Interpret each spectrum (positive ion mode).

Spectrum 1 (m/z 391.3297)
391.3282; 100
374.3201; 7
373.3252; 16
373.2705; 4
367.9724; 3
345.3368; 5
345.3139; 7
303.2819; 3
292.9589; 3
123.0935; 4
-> Tentative composition C24H43N2O2+. A better scan would help confirm this. RT 7.6 min.

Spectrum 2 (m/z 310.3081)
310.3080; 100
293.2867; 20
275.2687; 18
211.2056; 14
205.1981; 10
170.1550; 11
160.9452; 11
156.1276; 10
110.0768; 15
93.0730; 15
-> Tentative composition C20H40NO+. A better scan would help confirm this. RT 7.9 min.

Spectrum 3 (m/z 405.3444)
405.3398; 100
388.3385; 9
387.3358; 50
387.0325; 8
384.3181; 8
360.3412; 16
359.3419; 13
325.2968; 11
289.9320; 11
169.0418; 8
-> Candidate ion formulas, none certain: C25H45N2O2+ (41% of fragment height). The first would be C25H44N2O2 as [M+H]+. Under C25H45N2O2+: fragments: 387.3358 C25H43N2O+, 359.3419 C24H43N2+. Losses from the precursor: H2O to 387.3358, CH2O2 to 359.3419. RT 8.0 min.

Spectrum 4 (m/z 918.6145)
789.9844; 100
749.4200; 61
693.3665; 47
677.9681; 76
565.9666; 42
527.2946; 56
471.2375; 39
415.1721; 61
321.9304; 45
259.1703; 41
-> Tentative composition C56H85O10+. What was isolated is the M+1 isotope of that ion. RT 8.8 min.

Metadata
Species: Staphylococcus pasteuri
MS platform: maXis
Setting: healthy human skin isolate
Extract: methanol
Material: bacterial culture supernatant extract
Medium: Tryptic Soy Broth
Data set: Staphylococcus healthy skin isolates
Accession: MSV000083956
